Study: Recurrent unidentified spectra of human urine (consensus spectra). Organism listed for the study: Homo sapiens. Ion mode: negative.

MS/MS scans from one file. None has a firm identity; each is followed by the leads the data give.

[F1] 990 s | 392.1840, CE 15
374.172	100	C19H24N3O5- loss of H2O
357.146	48	C19H21N2O5- loss of H2O + NH3
217.051	36	C12H9O4-
392.183	35	C19H26N3O6- (precursor)
113.024	11	C5H5O3-
175.025	5	C6H7O6-
279.895	4
325.061	3
174.956	3
-> Tentatively Asp-Ile-Phe, CCC(C)C(NC(=O)C(N)CC(=O)O)C(=O)NC(Cc1ccccc1)C(=O)O or a related isomer (C19H27N3O6, [M-H]-). Confidence 0.51.

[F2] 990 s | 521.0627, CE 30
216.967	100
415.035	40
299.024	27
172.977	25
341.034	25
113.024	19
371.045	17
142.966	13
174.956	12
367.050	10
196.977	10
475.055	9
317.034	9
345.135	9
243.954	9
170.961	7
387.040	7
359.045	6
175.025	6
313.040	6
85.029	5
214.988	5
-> By mass alone: 113.024 C5H5O3-, 85.029 C4H5O2-. Possible markers: 113.024 (hexuronic acid or hexose fragment). Tentative formulas, best first: C19H21O15S- (96% of fragment height). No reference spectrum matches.

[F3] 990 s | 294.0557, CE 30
198.023	100	C8H8NO3S- loss of C4H4N2O
134.061	38	C8H8NO-
199.026	4
150.056	3
-> Tentatively Acetyl-sulfamethoxazole, CC(=O)Nc1ccc(S(=O)(=O)Nc2cc(C)on2)cc1 (C12H13N3O4S, [M-H]-). Confidence 0.58.
Candidates for C12H13N3O4S [M-H]-, with the chance of each: 0.58 Acetyl-sulfamethoxazole, CC(=O)Nc1ccc(S(=O)(=O)Nc2cc(C)on2)cc1; 0.42 other

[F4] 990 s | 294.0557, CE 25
198.023	100	C8H8NO3S- loss of C4H4N2O
134.061	13	C8H8NO-
199.026	4
294.056	4	C12H12N3O4S- (precursor)
-> Tentatively Acetyl-sulfamethoxazole, CC(=O)Nc1ccc(S(=O)(=O)Nc2cc(C)on2)cc1 (C12H13N3O4S, [M-H]-). Likely class: Benzene and substituted derivatives. Confidence 0.58.
Candidates for C12H13N3O4S [M-H]-, with the chance of each: 0.58 Acetyl-sulfamethoxazole, CC(=O)Nc1ccc(S(=O)(=O)Nc2cc(C)on2)cc1; 0.42 other

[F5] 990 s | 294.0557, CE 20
198.023	100	C8H8NO3S- loss of C4H4N2O
294.055	17	C12H12N3O4S- (precursor)
134.061	4	C8H8NO-
199.026	4
-> Tentatively Acetyl-sulfamethoxazole, CC(=O)Nc1ccc(S(=O)(=O)Nc2cc(C)on2)cc1 (C12H13N3O4S, [M-H]-). Likely class: Benzene and substituted derivatives. Confidence 0.58.
Candidates for C12H13N3O4S [M-H]-, with the chance of each: 0.58 Acetyl-sulfamethoxazole, CC(=O)Nc1ccc(S(=O)(=O)Nc2cc(C)on2)cc1; 0.42 other

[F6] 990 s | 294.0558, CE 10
294.056	100	C12H12N3O4S- (precursor)
198.023	23	C8H8NO3S- loss of C4H4N2O
199.026	1
-> Tentatively Acetyl-sulfamethoxazole, CC(=O)Nc1ccc(S(=O)(=O)Nc2cc(C)on2)cc1 (C12H13N3O4S, [M-H]-). Likely class: Benzene and substituted derivatives. Confidence 0.58.
Candidates for C12H13N3O4S [M-H]-, with the chance of each: 0.58 Acetyl-sulfamethoxazole, CC(=O)Nc1ccc(S(=O)(=O)Nc2cc(C)on2)cc1; 0.42 other

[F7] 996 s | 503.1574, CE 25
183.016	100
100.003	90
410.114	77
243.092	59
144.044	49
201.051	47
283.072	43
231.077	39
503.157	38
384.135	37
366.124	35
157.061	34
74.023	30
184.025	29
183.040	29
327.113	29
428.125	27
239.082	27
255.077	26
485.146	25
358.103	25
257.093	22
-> Precursor loses H2O to 485.146, C2H5NO2 to 428.125. By mass alone: 100.003 C3H2NO3-, 74.023 C2H4NO2-. Possible markers: 74.023 (glycinate). Tentative formulas, best first: C26H23N4O7- (100% of fragment height). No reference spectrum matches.

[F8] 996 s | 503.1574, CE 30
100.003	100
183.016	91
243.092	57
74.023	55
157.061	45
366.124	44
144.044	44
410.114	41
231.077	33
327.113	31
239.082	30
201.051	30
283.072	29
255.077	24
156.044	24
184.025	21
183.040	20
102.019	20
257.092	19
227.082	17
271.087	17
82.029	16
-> By mass alone: 102.019 C3H4NO3-, 100.003 C3H2NO3-, 74.023 C2H4NO2-. Possible markers: 74.023 (glycinate). Tentative formulas, best first: C26H23N4O7- (100% of fragment height). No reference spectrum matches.

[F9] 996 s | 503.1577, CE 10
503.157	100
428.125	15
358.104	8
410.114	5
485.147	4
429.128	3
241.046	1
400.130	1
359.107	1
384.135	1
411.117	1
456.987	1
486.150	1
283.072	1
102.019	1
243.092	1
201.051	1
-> Precursor loses H2O to 485.147, C2H5NO2 to 428.125. Formula: undetermined. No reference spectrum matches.

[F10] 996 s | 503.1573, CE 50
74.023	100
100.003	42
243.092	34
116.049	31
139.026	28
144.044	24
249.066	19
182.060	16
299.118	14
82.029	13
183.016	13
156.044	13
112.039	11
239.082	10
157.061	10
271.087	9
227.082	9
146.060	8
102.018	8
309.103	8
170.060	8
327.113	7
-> By mass alone: 102.018 C3H4NO3-, 100.003 C3H2NO3-, 74.023 C2H4NO2-. Possible markers: 74.023 (glycinate). Formula: undetermined. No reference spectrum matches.

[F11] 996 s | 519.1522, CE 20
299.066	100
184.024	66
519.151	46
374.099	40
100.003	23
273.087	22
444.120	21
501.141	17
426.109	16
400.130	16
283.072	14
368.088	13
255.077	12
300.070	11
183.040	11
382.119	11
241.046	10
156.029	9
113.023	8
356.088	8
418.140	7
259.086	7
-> Precursor loses H2O to 501.141, C2H5NO2 to 444.120. By mass alone: 100.003 C3H2NO3-. Tentative formulas, best first: C26H23N4O8- (100% of fragment height). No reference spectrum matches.

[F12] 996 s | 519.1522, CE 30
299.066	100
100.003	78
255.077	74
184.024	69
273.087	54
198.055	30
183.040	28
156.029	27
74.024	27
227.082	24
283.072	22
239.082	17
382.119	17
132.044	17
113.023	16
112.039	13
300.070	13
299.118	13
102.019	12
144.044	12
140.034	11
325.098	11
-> By mass alone: 102.019 C3H4NO3-, 100.003 C3H2NO3-, 74.024 C2H4NO2-. Possible markers: 74.024 (glycinate). Formula: undetermined. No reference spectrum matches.

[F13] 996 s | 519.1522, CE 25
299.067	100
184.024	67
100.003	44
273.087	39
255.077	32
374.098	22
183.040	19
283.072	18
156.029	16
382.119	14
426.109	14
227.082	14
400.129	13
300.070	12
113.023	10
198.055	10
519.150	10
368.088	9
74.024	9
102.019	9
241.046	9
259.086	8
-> By mass alone: 102.019 C3H4NO3-, 100.003 C3H2NO3-, 74.024 C2H4NO2-. Tentative formulas, best first: C26H23N4O8- (100% of fragment height). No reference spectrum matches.

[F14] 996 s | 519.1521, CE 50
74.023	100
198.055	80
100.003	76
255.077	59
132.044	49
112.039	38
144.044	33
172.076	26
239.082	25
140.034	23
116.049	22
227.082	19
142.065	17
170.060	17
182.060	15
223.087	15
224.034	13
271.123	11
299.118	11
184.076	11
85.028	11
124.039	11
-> By mass alone: 100.003 C3H2NO3-, 74.023 C2H4NO2-. Possible markers: 74.023 (glycinate). Formula: undetermined. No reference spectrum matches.

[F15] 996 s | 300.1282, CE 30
171.085	100	C9H15OS-
153.074	10	C9H13S-
76.022	8	C2H6NS-
164.927	6
-> Ion C14H22NO4S-, likely [M-H]- of C14H23NO4S; structure open. Likely class: Carboxylic acids and derivatives. Confidence 0.85.

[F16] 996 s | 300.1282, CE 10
300.128	100	C14H22NO4S- (precursor)
171.085	40	C9H15OS-
164.927	5
223.098	4	C12H15O4- loss of C2H7NS
232.915	4
231.932	3
179.108	1
174.956	1
76.022	1
244.930	1
-> Ion C14H22NO4S-, likely [M-H]- of C14H23NO4S; structure open. Confidence 0.83.

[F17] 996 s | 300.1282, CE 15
171.085	100	C9H15OS-
300.128	50	C14H22NO4S- (precursor)
164.927	8
223.098	5	C12H15O4- loss of C2H7NS
179.108	5	C11H15O2-
76.022	4
231.932	2
187.942	2
-> Ion C14H22NO4S-, likely [M-H]- of C14H23NO4S; structure open. Confidence 0.85.

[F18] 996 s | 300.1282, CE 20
171.085	100	C9H15OS-
300.128	11	C14H22NO4S- (precursor)
164.927	7
76.022	5	C2H6NS-
179.108	4	C11H15O2-
244.929	2
223.098	2
-> Ion C14H22NO4S-, likely [M-H]- of C14H23NO4S; structure open. Likely class: Carboxylic acids and derivatives. Confidence 0.85.

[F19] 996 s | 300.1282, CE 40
171.085	100	C9H15OS-
153.074	36	C9H13S-
76.022	21	C2H6NS-
136.932	8
164.927	5
79.957	4
216.934	4
84.045	4
74.025	4
221.082	3
59.014	2
177.092	2
-> Ion C14H22NO4S-, likely [M-H]- of C14H23NO4S; structure open. Confidence 0.82.

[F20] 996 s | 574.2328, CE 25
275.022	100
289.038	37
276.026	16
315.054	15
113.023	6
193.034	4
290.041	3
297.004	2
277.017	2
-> Tentative formulas, best first: C29H36NO11- (100% of fragment height). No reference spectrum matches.

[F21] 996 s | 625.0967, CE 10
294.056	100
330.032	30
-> The ion is C24H26ClN6O8S2-. Another ion of the same compound would help confirm this. Confidence 0.96.

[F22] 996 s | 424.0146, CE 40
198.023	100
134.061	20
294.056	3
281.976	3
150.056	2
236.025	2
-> Tentative formulas, best first: C17H14NO8S2- (89% of fragment height). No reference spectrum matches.
